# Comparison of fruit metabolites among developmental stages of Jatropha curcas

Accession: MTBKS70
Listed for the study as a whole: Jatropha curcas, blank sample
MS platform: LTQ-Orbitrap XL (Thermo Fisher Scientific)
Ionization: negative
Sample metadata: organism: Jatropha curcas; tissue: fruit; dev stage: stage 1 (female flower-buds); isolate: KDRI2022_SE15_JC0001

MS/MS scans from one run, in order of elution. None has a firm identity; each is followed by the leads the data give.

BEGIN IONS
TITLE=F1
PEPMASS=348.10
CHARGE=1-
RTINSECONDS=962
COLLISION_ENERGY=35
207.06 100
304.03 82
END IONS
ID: [M-H]- of C16H19N3O4S; a weak lead is Ampicillin, CC1(C)SC2C(NC(=O)C(N)c3ccccc3)C(=O)N2C1C(=O)O or something close to it. This scan alone may not settle the call.
Chance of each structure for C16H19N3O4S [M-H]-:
  Ampicillin, CC1(C)SC2C(NC(=O)C(N)c3ccccc3)C(=O)N2C1C(=O)O: 0.68
  Penicillin T, CC1(C)SC2C(NC(=O)Cc3ccc(N)cc3)C(=O)N2C1C(=O)O: 0.03
  something else: 0.29

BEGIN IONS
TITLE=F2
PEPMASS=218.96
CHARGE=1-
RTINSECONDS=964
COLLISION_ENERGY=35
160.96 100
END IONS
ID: Tentatively 2,4-Dichlorophenoxyacetic acid, O=C(O)COc1ccc(Cl)cc1Cl (C8H6Cl2O3, [M-H]-).
Chance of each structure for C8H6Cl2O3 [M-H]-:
  2,4-Dichlorophenoxyacetic acid, O=C(O)COc1ccc(Cl)cc1Cl: 0.55
  something else: 0.45

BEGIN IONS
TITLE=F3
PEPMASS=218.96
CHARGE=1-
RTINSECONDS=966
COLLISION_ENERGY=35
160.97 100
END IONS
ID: Ion formula probably C8H5Cl2O3-.

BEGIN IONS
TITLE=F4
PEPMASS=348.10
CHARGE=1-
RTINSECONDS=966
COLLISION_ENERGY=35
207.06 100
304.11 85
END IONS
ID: [M-H]- of C16H19N3O4S; a weak lead is Ampicillin, CC1(C)SC2C(NC(=O)C(N)c3ccccc3)C(=O)N2C1C(=O)O or something close to it. This scan alone may not settle the call.
Chance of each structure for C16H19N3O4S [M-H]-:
  Ampicillin, CC1(C)SC2C(NC(=O)C(N)c3ccccc3)C(=O)N2C1C(=O)O: 0.68
  Penicillin T, CC1(C)SC2C(NC(=O)Cc3ccc(N)cc3)C(=O)N2C1C(=O)O: 0.03
  something else: 0.29

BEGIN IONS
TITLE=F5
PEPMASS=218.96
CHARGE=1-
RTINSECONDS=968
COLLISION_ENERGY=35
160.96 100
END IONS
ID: Tentatively 2,4-Dichlorophenoxyacetic acid, O=C(O)COc1ccc(Cl)cc1Cl (C8H6Cl2O3, [M-H]-).
Chance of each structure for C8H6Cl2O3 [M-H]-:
  2,4-Dichlorophenoxyacetic acid, O=C(O)COc1ccc(Cl)cc1Cl: 0.55
  something else: 0.45

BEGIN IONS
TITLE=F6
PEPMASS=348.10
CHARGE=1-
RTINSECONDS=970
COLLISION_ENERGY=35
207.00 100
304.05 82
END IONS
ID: Ion formula probably C16H18N3O4S-. This scan alone may not settle the call.

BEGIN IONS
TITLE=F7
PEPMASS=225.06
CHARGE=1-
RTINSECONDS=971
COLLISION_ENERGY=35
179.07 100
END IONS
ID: Ion formula probably C7H13O8-. This scan alone may not settle the call.

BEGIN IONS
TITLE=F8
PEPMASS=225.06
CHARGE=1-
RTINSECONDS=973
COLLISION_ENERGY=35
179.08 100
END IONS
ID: Ion formula probably C7H13O8-. This scan alone may not settle the call.

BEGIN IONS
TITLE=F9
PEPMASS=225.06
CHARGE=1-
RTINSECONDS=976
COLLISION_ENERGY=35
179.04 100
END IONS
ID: Ion formula probably C7H13O8-. This scan alone may not settle the call.

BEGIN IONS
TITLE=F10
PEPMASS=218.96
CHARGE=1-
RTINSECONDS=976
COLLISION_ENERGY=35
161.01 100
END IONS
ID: Ion formula probably C8H5Cl2O3-. This scan alone may not settle the call.

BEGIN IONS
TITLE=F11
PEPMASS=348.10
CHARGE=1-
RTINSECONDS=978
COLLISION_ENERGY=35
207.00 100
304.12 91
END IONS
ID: [M-H]- of C16H19N3O4S; a weak lead is Ampicillin, CC1(C)SC2C(NC(=O)C(N)c3ccccc3)C(=O)N2C1C(=O)O or something close to it. This scan alone may not settle the call.
Chance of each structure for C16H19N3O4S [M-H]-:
  Ampicillin, CC1(C)SC2C(NC(=O)C(N)c3ccccc3)C(=O)N2C1C(=O)O: 0.56
  CC1(C)SC2CN(NC(=O)Cc3ccccc3)C(=O)N2C1C(=O)O: 0.06
  Penicillin T, CC1(C)SC2C(NC(=O)Cc3ccc(N)cc3)C(=O)N2C1C(=O)O: 0.06
  cephradine, CC1=C(C(=O)O)N2C(=O)C(NC(=O)C(N)C3=CCC=CC3)C2SC1: 0.04
  something else: 0.28

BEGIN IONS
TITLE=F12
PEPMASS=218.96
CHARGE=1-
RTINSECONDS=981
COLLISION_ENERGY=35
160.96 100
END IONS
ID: Ion formula C8H5Cl2O3-; adduct and structure open.

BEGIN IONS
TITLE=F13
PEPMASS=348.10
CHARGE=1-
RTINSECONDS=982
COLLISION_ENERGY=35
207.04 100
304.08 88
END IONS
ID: Ion formula probably C16H18N3O4S-. This scan alone may not settle the call.

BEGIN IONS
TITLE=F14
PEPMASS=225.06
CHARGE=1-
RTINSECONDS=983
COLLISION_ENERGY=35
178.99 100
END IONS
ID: Ion formula probably C7H13O8-. This scan alone may not settle the call.

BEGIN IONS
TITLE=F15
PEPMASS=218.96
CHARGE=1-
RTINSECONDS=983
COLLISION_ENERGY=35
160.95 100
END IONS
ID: Ion formula probably C8H5Cl2O3-. This scan alone may not settle the call.

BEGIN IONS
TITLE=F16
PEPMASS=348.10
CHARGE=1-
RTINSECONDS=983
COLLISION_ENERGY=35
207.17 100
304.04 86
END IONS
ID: Ion formula probably C16H18N3O4S-. This scan alone may not settle the call.

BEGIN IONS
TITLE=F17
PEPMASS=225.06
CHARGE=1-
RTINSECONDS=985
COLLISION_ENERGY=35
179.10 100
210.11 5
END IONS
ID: Ion formula probably C7H13O8-. This scan alone may not settle the call.

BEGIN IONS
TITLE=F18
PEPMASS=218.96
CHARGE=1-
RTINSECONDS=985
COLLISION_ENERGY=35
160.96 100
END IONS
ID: [M-H]- of C8H6Cl2O3; a weak lead is 2,4-Dichlorophenoxyacetic acid, O=C(O)COc1ccc(Cl)cc1Cl or something close to it.
Chance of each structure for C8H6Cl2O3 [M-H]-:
  2,4-Dichlorophenoxyacetic acid, O=C(O)COc1ccc(Cl)cc1Cl: 0.31
  something else: 0.69

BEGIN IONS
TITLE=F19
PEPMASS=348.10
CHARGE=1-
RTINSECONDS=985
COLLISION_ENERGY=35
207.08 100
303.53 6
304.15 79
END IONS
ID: [M-H]- of C16H19N3O4S; a weak lead is Ampicillin, CC1(C)SC2C(NC(=O)C(N)c3ccccc3)C(=O)N2C1C(=O)O or something close to it. This scan alone may not settle the call.
Chance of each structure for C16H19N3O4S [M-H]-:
  Ampicillin, CC1(C)SC2C(NC(=O)C(N)c3ccccc3)C(=O)N2C1C(=O)O: 0.56
  CC1(C)SC2CN(NC(=O)Cc3ccccc3)C(=O)N2C1C(=O)O: 0.06
  Penicillin T, CC1(C)SC2C(NC(=O)Cc3ccc(N)cc3)C(=O)N2C1C(=O)O: 0.06
  cephradine, CC1=C(C(=O)O)N2C(=O)C(NC(=O)C(N)C3=CCC=CC3)C2SC1: 0.04
  something else: 0.28

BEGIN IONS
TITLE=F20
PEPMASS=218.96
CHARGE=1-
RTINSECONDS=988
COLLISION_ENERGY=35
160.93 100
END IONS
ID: Ion formula probably C8H5Cl2O3-.

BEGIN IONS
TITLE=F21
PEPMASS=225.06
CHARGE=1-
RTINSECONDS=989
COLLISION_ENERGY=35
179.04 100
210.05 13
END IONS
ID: Ion formula probably C7H13O8-. This scan alone may not settle the call.

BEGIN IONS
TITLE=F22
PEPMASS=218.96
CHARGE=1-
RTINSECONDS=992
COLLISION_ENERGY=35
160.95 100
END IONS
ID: Ion formula C8H5Cl2O3-; adduct and structure open.

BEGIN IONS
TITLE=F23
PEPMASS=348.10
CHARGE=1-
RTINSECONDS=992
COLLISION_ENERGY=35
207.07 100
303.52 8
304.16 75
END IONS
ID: [M-H]- of C16H19N3O4S; a weak lead is Ampicillin, CC1(C)SC2C(NC(=O)C(N)c3ccccc3)C(=O)N2C1C(=O)O or something close to it.
Chance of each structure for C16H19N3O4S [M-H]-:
  Ampicillin, CC1(C)SC2C(NC(=O)C(N)c3ccccc3)C(=O)N2C1C(=O)O: 0.32
  something else: 0.68

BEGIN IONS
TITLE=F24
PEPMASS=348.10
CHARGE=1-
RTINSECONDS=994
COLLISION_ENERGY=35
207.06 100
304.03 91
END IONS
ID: [M-H]- of C16H19N3O4S; a weak lead is Ampicillin, CC1(C)SC2C(NC(=O)C(N)c3ccccc3)C(=O)N2C1C(=O)O or something close to it. This scan alone may not settle the call.
Chance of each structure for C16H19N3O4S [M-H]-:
  Ampicillin, CC1(C)SC2C(NC(=O)C(N)c3ccccc3)C(=O)N2C1C(=O)O: 0.56
  CC1(C)SC2CN(NC(=O)Cc3ccccc3)C(=O)N2C1C(=O)O: 0.06
  Penicillin T, CC1(C)SC2C(NC(=O)Cc3ccc(N)cc3)C(=O)N2C1C(=O)O: 0.06
  cephradine, CC1=C(C(=O)O)N2C(=O)C(NC(=O)C(N)C3=CCC=CC3)C2SC1: 0.04
  something else: 0.28

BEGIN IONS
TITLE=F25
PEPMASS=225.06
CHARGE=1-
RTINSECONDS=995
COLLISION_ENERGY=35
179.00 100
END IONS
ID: Ion formula probably C7H13O8-. This scan alone may not settle the call.

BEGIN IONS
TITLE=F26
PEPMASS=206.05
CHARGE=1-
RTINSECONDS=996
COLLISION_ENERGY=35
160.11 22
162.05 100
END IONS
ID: Ion formula probably C10H8NO4-. This scan alone may not settle the call.

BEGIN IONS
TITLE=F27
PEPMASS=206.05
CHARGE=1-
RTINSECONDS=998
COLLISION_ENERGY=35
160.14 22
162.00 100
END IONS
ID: Ion formula probably C10H8NO4-. This scan alone may not settle the call.

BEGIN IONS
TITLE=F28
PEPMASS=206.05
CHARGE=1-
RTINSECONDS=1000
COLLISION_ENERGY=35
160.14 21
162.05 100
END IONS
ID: Ion formula probably C10H8NO4-. This scan alone may not settle the call.

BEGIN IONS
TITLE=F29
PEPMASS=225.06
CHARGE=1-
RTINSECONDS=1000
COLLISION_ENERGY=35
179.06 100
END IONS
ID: Ion formula probably C7H13O8-. This scan alone may not settle the call.
